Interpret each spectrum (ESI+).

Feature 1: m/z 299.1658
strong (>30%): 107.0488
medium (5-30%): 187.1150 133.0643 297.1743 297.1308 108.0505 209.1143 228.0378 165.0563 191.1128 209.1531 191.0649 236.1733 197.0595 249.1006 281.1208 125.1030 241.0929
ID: Tentative composition C19H23O3+. RT 182 s.
Peak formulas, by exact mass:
  m/z 107.0488 C7H7O+
  m/z 133.0643 C9H9O+
  m/z 197.0595 C13H9O2+

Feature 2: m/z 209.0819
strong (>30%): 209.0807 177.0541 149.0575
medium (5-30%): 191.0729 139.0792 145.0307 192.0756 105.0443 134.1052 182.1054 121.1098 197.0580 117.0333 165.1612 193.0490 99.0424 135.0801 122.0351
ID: The ion is C11H13O4+. RT 176 s.

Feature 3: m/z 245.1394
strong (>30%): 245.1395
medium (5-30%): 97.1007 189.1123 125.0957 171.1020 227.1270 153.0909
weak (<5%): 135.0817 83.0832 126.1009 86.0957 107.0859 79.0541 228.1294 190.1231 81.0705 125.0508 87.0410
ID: Fragments with one fitting formula: 107.0859 C8H11+, 97.1007 C7H13+, 86.0957 C5H12N+, 81.0705 C6H9+, 79.0541 C6H7+. Formula: undetermined. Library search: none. RT 171 s.

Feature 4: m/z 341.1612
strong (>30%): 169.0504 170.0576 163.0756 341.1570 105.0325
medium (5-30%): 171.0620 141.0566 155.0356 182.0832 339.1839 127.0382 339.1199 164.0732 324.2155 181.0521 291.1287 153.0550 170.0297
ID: Formula: undetermined. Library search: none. RT 184 s.

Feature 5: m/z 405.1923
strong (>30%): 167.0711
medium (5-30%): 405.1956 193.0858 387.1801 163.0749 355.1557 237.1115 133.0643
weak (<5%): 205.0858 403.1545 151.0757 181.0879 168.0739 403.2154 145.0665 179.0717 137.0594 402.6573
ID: C22H29O7+; most likely C22H28O7 as [M+H]+. No structure assigned. RT 173 s.
Candidates, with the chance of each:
  0.08 5,5'-Dimethoxysecoisolariciresinol, COc1cc(CC(CO)C(CO)Cc2cc(OC)c(O)c(OC)c2)cc(OC)c1O as [M+H-H2O]+
  0.07 COc1cc(CC2COCC2Cc2cc(OC)c(O)c(OC)c2)cc(OC)c1O as [M+H]+ (in silico)
  0.04 COc1cc(CCC(=O)CC(O)CCc2cc(OC)c(O)c(OC)c2)ccc1O as [M+H]+
  0.04 COc1cc(CCC2CC(O)CC(c3cc(OC)c(O)c(OC)c3)O2)ccc1O as [M+H]+
  0.77 none of these
Peak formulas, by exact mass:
  m/z 133.0643 C9H9O+
  m/z 151.0757 C9H11O2+
  m/z 163.0749 C10H11O2+
  m/z 167.0711 C9H11O3+
  m/z 193.0858 C11H13O3+
  m/z 205.0858 C12H13O3+
  m/z 355.1557 C21H23O5+ (CH6O2 lost)
  m/z 387.1801 C22H27O6+ (H2O lost)
  m/z 405.1956 precursor

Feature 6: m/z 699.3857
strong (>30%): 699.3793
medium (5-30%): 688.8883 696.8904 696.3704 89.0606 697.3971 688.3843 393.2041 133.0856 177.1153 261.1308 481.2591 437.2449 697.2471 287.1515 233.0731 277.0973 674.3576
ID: Fragments with one fitting formula: 89.0606 C4H9O2+. Commonly read as 89.0606 (polyethylene glycol unit), though other structures fit. Formula: undetermined. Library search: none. RT 200 s.

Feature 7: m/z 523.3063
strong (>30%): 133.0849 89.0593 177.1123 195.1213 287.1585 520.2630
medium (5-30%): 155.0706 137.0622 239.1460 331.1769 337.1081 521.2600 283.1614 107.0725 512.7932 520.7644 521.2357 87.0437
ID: Fragments with one fitting formula: 89.0593 C4H9O2+, 87.0437 C4H7O2+. Commonly read as 89.0593 (polyethylene glycol unit), though other structures fit. Formula: undetermined. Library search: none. RT 185 s.

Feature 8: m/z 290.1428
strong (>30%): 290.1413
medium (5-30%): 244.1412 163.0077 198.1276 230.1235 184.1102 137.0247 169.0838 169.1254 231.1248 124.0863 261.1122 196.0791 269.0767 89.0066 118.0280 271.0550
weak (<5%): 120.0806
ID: Tentative composition C13H24NO4S+. A better scan would help confirm this. RT 200 s.

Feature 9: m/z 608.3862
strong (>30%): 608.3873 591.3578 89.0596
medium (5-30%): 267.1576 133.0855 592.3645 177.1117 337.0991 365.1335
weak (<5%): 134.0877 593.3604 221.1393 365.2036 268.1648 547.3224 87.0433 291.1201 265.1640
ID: [M+NH4]+ of C26H54O14; best candidate, uncertain: HO-PEG13-OH, OCCOCCOCCOCCOCCOCCOCCOCCOCCOCCOCCOCCOCCO. RT 169 s.
Candidates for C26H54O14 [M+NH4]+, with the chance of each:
  0.69 HO-PEG13-OH, OCCOCCOCCOCCOCCOCCOCCOCCOCCOCCOCCOCCOCCO
  0.31 none of these
Peak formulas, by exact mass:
  m/z 89.0596 C4H9O2+
  m/z 133.0855 C6H13O3+
  m/z 177.1117 C8H17O4+
  m/z 221.1393 C10H21O5+
  m/z 265.1640 C12H25O6+
  m/z 337.0991 C9H21O13+
  m/z 591.3578 C26H55O14+ (NH3 lost)
  m/z 608.3873 precursor

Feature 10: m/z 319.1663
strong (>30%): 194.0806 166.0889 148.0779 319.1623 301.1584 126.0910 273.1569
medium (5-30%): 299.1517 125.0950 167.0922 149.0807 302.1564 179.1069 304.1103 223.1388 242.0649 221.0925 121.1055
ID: Formula: undetermined. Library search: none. RT 193 s.

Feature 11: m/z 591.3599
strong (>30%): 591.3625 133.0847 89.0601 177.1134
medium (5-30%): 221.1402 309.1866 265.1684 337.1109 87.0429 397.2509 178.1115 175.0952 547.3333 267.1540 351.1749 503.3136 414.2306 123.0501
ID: The ion is C26H55O14+. A better scan would help confirm this. RT 169 s.
Peak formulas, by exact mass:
  m/z 89.0601 C4H9O2+
  m/z 177.1134 C8H17O4+
  m/z 221.1402 C10H21O5+
  m/z 309.1866 C21H25O2+
  m/z 547.3333 C24H51O13+ (C2H4O lost)
  m/z 591.3625 precursor

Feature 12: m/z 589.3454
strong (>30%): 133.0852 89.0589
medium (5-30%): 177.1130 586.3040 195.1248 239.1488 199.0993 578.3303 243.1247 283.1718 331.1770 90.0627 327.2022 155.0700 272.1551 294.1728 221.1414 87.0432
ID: Tentative composition C26H53O14+. A better scan would help confirm this. RT 192 s.

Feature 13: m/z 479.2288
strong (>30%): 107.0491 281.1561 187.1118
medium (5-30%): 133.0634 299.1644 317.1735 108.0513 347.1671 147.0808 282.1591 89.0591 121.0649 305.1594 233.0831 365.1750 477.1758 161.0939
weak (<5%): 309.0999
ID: [M+H]+ of C25H34O9; a weak lead is OCC1OC(OC(CCc2ccc(O)cc2)CC(O)CCc2ccc(O)cc2)C(O)C(O)C1O or something close to it. RT 182 s.
Candidates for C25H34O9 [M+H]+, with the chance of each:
  0.32 OCC1OC(OC(CCc2ccc(O)cc2)CC(O)CCc2ccc(O)cc2)C(O)C(O)C1O
  0.04 OCC1OC(OC(CCc2ccc(O)cc2)C(O)CCCc2ccc(O)cc2)C(O)C(O)C1O
  0.64 none of these
Peak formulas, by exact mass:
  m/z 89.0591 C4H9O2+
  m/z 107.0491 C7H7O+
  m/z 121.0649 C8H9O+
  m/z 147.0808 C10H11O+
  m/z 187.1118 C13H15O+
  m/z 281.1561 C19H21O2+
  m/z 299.1644 C19H23O3+
  m/z 305.1594 C14H25O7+
  m/z 347.1671 C23H23O3+
  m/z 365.1750 C23H25O4+

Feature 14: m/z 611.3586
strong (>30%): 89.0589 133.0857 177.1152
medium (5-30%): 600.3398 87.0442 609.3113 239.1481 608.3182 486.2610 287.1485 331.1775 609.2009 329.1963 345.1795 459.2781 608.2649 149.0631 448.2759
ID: Tentative composition C34H52NaO8+. A better scan would help confirm this. RT 195 s.

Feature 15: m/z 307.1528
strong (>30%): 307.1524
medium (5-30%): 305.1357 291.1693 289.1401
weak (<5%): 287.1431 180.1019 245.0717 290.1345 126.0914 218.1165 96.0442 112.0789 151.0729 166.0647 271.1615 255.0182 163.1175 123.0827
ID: Tentative composition C15H24NaO5+. A better scan would help confirm this. RT 179 s.

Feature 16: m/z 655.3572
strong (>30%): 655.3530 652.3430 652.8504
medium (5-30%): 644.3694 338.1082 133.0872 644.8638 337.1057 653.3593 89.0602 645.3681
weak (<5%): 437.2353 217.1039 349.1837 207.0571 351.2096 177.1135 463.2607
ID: Fragments with one fitting formula: 133.0872 C6H13O3+, 89.0602 C4H9O2+. Commonly read as 133.0872 (polyethylene glycol unit), 89.0602 (polyethylene glycol unit), though other structures fit. Formula: undetermined. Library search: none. RT 196 s.

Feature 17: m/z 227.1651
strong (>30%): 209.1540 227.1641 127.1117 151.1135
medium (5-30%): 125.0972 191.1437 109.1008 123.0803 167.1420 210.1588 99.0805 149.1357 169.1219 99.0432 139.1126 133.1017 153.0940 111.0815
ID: C13H23O3+; most likely C13H22O3 as [M+H]+. No structure assigned. RT 171 s.
Candidates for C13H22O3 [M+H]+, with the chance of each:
  0.19 6,6-dimethyl-2,5,10-undecanetrione, CC(=O)CCCC(C)(C)C(=O)CCC(C)=O
  0.81 none of these
Peak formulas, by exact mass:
  m/z 99.0805 C6H11O+
  m/z 109.1008 C8H13+
  m/z 111.0815 C7H11O+
  m/z 123.0803 C8H11O+
  m/z 125.0972 C8H13O+
  m/z 127.1117 C8H15O+
  m/z 133.1017 C10H13+ (C3H10O3 lost)
  m/z 139.1126 C9H15O+ (C4H8O2 lost)
  m/z 169.1219 C10H17O2+ (C3H6O lost)
  m/z 191.1437 C13H19O+ (2 H2O lost)
  m/z 209.1540 C13H21O2+ (H2O lost)
  m/z 227.1641 precursor

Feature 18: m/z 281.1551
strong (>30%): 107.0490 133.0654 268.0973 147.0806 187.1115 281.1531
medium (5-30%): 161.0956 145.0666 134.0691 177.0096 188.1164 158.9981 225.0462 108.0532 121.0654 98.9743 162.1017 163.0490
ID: Tentative composition C19H21O2+. RT 181 s.
Candidates, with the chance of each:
  0.19 4-[7-(4-hydroxyphenyl)hepta-1,6-dienyl]phenol, Oc1ccc(C=CCCCC=Cc2ccc(O)cc2)cc1 as [M+H]+
  0.11 1,7-bis(4-hydroxyphenyl)-(6E)-6-hepten-3-ol, Oc1ccc(C=CCCC(O)CCc2ccc(O)cc2)cc1 as [M+H-H2O]+
  0.70 none of these
Peak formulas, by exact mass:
  m/z 107.0490 C7H7O+
  m/z 121.0654 C8H9O+
  m/z 133.0654 C9H9O+
  m/z 147.0806 C10H11O+
  m/z 187.1115 C13H15O+ (C6H6O lost)
  m/z 281.1531 precursor

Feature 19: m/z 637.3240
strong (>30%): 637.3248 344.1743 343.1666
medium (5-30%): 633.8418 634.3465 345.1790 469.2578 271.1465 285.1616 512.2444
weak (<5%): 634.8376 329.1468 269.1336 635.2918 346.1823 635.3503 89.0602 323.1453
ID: Tentative composition C34H45N4O8+. This ion alone may not settle the call. RT 193 s.
Peak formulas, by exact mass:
  m/z 271.1465 C16H19N2O2+
  m/z 285.1616 C17H21N2O2+
  m/z 329.1468 C13H21N4O6+
  m/z 343.1666 C19H23N2O4+
  m/z 344.1743 C19H24N2O4+•
  m/z 512.2444 C32H34NO5+
  m/z 637.3248 precursor

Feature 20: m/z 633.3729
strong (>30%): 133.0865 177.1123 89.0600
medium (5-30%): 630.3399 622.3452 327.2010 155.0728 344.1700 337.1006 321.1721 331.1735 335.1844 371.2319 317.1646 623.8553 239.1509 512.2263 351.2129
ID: [M+H]+ of C28H56O15; best candidate, uncertain: COC(=O)CCOCCOCCOCCOCCOCCOCCOCCOCCOCCOCCOCCOCCO. A better scan would help confirm this. RT 197 s.
Candidates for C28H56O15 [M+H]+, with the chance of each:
  0.61 COC(=O)CCOCCOCCOCCOCCOCCOCCOCCOCCOCCOCCOCCOCCO
  0.39 none of these
Peak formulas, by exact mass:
  m/z 89.0600 C4H9O2+
  m/z 133.0865 C6H13O3+
  m/z 177.1123 C8H17O4+
  m/z 239.1509 C10H23O6+
  m/z 321.1721 C18H25O5+
  m/z 327.2010 C14H31O8+
  m/z 335.1844 C19H27O5+

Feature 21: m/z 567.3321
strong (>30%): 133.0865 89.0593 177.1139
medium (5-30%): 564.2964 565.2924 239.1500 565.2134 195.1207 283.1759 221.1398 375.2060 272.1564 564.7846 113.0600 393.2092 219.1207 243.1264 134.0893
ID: Fragments with one fitting formula: 89.0593 C4H9O2+. Commonly read as 89.0593 (polyethylene glycol unit), though other structures fit. Formula: undetermined. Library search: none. RT 190 s.

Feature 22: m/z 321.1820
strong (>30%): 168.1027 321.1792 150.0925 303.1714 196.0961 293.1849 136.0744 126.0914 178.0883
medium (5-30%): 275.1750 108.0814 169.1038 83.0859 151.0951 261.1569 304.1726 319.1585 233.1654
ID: Mass differences fit H2O to 303.1714. Formula candidates: C17H25N2O4+ 0.80. Top candidate: [M+H]+ of C17H24N2O4. Under C17H25N2O4+: peaks explained: 303.1714 C17H23N2O3+, 275.1750 C16H23N2O2+, 233.1654 C14H21N2O+, 168.1027 C9H14NO2+, 150.0925 C9H12NO+, 126.0914 C7H12NO+, 108.0814 C7H10N+, 83.0859 C6H11+. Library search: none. RT 200 s.

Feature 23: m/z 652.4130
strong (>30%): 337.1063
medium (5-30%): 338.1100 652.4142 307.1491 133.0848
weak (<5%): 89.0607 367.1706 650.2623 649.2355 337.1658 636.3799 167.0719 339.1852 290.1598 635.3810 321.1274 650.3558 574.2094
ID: Tentative composition C28H62NO15+. A better scan would help confirm this. RT 174 s.

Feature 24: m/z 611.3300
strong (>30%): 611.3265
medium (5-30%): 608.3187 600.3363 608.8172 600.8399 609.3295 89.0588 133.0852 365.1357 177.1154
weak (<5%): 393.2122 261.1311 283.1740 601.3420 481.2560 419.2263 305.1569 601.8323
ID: Tentative composition C26H52NaO14+. This ion alone may not settle the call. RT 192 s.

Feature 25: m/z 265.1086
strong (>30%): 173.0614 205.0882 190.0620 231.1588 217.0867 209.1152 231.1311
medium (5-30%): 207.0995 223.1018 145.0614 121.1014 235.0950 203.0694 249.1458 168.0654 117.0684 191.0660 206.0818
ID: The ion is C14H17O5+. A better scan would help confirm this. RT 176 s.

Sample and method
Species: Homo sapiens
Acquired on: maXis
Material: feces
Project: Danone fermentation study
